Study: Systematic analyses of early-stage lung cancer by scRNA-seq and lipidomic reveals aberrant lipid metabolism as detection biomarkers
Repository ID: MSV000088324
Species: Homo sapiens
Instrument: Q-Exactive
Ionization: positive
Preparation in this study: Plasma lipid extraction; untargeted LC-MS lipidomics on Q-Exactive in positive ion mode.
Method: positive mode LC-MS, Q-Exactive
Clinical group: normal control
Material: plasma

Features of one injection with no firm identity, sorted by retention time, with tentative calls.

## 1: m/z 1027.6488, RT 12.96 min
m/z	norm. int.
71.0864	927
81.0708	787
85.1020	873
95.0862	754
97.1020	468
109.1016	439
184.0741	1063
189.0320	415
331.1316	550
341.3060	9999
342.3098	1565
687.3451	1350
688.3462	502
Small ions: 95.0862 C7H11+, 85.1020 C6H13+, 81.0708 C6H9+, 71.0864 C5H11+. No confident formula. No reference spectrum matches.

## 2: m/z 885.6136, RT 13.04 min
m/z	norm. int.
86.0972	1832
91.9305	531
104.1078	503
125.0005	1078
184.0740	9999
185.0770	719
Small ions: 104.1078 C5H14NO+, 86.0972 C5H12N+. No confident formula. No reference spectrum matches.

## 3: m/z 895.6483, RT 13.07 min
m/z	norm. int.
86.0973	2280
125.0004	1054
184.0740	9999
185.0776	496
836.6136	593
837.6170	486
Probably PC 42:6;O, C50H88NO9P, as [M+NH4]+. Estimated probability 0.85.
Peaks:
m/z 837.6170 C47H86N2O8P+ (loss of C3H6O)
m/z 125.0004 C2H6O4P+
m/z 86.0973 C5H12N+

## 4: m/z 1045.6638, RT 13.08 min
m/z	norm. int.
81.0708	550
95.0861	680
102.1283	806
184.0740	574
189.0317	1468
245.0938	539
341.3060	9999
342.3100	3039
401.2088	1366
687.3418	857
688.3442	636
Small ions: 102.1283 C6H16N+, 95.0861 C7H11+, 81.0708 C6H9+. No confident formula. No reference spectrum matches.

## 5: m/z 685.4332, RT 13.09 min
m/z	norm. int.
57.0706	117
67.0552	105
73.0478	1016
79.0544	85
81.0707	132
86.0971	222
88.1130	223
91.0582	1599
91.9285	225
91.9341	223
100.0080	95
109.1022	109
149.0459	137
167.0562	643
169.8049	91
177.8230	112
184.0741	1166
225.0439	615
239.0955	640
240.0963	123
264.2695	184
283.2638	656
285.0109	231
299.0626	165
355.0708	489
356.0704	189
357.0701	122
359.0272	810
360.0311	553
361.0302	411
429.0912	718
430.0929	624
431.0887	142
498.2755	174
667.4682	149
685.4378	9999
Reads as siloxane background ion. Estimated probability 0.95.

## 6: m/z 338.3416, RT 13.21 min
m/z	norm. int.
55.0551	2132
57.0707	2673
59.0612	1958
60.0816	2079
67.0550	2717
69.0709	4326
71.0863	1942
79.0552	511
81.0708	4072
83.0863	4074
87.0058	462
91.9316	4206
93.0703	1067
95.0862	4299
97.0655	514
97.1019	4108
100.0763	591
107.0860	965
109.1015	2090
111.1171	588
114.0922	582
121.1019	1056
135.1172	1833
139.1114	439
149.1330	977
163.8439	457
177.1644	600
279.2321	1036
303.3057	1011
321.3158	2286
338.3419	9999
Ion C22H44NO+, likely [M+H]+ of C22H43NO; structure open. Estimated probability 0.80.
Peaks:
m/z 338.3419 precursor
m/z 321.3158 C22H41O+ (loss of NH3)
m/z 303.3057 C22H39+ (loss of H2O + NH3)
m/z 177.1644 C13H21+
m/z 149.1330 C11H17+
m/z 139.1114 C9H15O+
m/z 135.1172 C10H15+
m/z 121.1019 C9H13+
m/z 114.0922 C6H12NO+
m/z 111.1171 C8H15+
m/z 109.1015 C8H13+
m/z 107.0860 C8H11+
m/z 100.0763 C5H10NO+
m/z 97.1019 C7H13+
m/z 97.0655 C6H9O+
m/z 95.0862 C7H11+
m/z 93.0703 C7H9+
m/z 83.0863 C6H11+
m/z 81.0708 C6H9+
m/z 79.0552 C6H7+
m/z 71.0863 C5H11+
m/z 69.0709 C5H9+
m/z 67.0550 C5H7+
m/z 60.0816 C3H10N+
m/z 57.0707 C4H9+
m/z 55.0551 C4H7+

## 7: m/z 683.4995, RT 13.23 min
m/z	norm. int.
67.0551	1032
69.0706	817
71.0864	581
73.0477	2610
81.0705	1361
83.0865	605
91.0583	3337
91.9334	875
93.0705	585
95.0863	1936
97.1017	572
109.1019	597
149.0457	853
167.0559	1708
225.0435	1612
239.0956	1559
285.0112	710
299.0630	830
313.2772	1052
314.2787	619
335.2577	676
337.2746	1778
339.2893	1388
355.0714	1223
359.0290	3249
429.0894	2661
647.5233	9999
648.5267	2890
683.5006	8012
Losses from the precursor: HCl to 647.5233. Small ions: 109.1019 C8H13+, 97.1017 C7H13+, 95.0863 C7H11+, 93.0705 C7H9+, 83.0865 C6H11+, 81.0705 C6H9+, 71.0864 C5H11+, 69.0706 C5H9+, 67.0551 C5H7+. No confident formula. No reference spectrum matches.

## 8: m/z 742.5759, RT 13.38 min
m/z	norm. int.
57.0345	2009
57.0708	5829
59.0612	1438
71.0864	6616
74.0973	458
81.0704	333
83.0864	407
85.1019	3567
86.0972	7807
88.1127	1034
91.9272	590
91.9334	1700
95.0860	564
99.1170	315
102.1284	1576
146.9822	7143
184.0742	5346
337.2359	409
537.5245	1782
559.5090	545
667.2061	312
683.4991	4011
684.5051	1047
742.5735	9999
Ion C40H82NNaO7P+, likely [M+Na]+ of C40H82NO7P; structure open. Class: Glycerophospholipids. Estimated probability 0.84.
Peaks:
m/z 742.5735 precursor
m/z 683.4991 C37H73NaO7P+ (loss of C3H9N)
m/z 537.5245 C35H69O3+
m/z 337.2359 C18H34NaO4+
m/z 146.9822 C2H5NaO4P+
m/z 102.1284 C6H16N+
m/z 99.1170 C7H15+
m/z 95.0860 C7H11+
m/z 88.1127 C5H14N+
m/z 86.0972 C5H12N+
m/z 85.1019 C6H13+
m/z 83.0864 C6H11+
m/z 81.0704 C6H9+
m/z 74.0973 C4H12N+
m/z 71.0864 C5H11+
m/z 57.0708 C4H9+
m/z 57.0345 C3H5O+
